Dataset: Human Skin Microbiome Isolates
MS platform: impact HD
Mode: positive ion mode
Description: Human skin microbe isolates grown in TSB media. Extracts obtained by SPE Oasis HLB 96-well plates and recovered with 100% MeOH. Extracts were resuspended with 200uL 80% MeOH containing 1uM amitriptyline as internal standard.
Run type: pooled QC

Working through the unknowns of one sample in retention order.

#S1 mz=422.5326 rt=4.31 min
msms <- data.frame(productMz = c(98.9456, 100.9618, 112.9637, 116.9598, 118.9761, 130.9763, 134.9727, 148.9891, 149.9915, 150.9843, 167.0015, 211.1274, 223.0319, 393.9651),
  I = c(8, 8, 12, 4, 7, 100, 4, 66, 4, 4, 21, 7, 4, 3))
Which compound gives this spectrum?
Reads as inorganic or metal-containing ion. Confidence 0.80.

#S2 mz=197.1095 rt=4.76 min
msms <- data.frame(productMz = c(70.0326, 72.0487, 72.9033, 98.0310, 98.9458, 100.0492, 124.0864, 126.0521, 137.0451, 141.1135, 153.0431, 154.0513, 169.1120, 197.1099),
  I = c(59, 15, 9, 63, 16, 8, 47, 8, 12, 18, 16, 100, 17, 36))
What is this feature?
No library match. No formula scored well.

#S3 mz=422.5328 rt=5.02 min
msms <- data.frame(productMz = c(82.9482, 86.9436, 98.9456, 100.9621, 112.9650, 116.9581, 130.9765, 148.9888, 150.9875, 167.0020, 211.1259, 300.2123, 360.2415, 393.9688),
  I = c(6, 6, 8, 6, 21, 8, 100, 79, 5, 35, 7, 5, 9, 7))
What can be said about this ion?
Reads as inorganic or metal-containing ion. Confidence 0.80.

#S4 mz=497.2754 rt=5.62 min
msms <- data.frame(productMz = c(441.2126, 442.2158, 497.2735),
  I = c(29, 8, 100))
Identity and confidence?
Ion formula probably C26H34N8NaO+. A better scan would help confirm this. Confidence 0.78.
Peaks:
441.2126: C22H26N8NaO+ loss of C4H8
497.2735: precursor

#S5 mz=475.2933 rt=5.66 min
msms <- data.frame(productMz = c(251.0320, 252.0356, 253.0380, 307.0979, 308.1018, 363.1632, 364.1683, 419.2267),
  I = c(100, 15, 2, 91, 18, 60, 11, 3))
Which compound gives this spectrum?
Ion formula probably C26H35N8O+. Another ion of the same compound would help confirm this. Some main peaks are unassigned, so the spectrum may be mixed.

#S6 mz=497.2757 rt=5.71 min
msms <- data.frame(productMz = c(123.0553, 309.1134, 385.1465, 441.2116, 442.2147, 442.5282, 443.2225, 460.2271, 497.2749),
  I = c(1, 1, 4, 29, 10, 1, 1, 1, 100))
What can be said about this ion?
Ion formula probably C26H34N8NaO+. A better scan would help confirm this. Confidence 0.78.
Peaks:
441.2116: C22H26N8NaO+ loss of C4H8
497.2749: precursor

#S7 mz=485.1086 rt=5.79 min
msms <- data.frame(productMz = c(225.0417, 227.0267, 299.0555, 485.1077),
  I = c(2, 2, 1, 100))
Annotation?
Reads as siloxane background ion. A better scan would help confirm this. Confidence 0.93.

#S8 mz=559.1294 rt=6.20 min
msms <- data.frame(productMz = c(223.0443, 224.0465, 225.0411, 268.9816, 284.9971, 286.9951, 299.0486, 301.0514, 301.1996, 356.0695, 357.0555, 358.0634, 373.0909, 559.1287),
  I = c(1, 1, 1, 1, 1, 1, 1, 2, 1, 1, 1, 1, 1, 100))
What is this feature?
Ion formula probably C26H25ClN6NaO3S+. A better scan would help confirm this. Confidence 0.69.
Chance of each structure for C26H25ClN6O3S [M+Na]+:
N#CCCN(C1CCCC1)S(=O)(=O)c1ccc(Nc2ncc3c(n2)-c2ccc(Cl)cc2NC(=O)C3)cc1 (8%)
[C-]#[N+]CCN(C1CCCC1)S(=O)(=O)c1ccc(Nc2ncc3c(n2)-c2ccc(Cl)cc2NC(=O)C3)cc1 (3%)
not listed (89%)

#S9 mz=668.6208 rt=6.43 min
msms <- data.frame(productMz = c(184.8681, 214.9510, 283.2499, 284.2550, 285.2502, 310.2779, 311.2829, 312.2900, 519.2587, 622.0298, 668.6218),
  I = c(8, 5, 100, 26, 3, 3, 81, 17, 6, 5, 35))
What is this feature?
Ion formula probably C41H82NO5+. A better scan would help confirm this. Confidence 0.75.
Peaks:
312.2900: C19H38NO2+
668.6218: precursor

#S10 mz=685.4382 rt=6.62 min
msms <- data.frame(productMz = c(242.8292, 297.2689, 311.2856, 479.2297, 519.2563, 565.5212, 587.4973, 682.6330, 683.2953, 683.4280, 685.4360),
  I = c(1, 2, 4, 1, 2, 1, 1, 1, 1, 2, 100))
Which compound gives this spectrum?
Ion formula probably C42H63NaO4P+. A better scan would help confirm this.

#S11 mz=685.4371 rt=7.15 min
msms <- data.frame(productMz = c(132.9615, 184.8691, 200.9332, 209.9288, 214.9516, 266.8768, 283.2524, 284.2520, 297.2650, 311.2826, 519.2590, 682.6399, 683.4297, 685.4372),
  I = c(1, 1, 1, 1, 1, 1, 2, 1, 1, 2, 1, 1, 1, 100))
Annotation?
Ion formula probably C37H67O7P2+. A better scan would help confirm this.

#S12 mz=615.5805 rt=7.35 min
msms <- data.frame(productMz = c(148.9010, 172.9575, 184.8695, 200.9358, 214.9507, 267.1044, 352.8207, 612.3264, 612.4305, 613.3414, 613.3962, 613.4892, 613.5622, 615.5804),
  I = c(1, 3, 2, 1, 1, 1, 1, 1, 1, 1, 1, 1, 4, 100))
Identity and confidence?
Reads as inorganic or metal-containing ion. Confidence 0.65.

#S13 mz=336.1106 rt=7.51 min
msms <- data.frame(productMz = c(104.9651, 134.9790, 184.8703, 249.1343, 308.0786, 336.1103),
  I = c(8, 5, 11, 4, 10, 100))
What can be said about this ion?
Ion formula probably C17H14N5O3+. A better scan would help confirm this.

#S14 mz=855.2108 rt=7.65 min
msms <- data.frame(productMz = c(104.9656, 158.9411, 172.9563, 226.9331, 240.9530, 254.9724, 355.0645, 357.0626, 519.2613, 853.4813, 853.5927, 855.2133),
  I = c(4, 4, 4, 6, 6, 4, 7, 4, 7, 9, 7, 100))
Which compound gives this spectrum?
Ion formula probably C42H40NaO18+. A better scan would help confirm this.

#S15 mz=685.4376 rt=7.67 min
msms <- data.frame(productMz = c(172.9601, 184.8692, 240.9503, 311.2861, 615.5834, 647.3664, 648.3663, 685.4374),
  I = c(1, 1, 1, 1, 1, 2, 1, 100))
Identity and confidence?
The ion is C42H63NaO4P+. Another ion of the same compound would help confirm this.
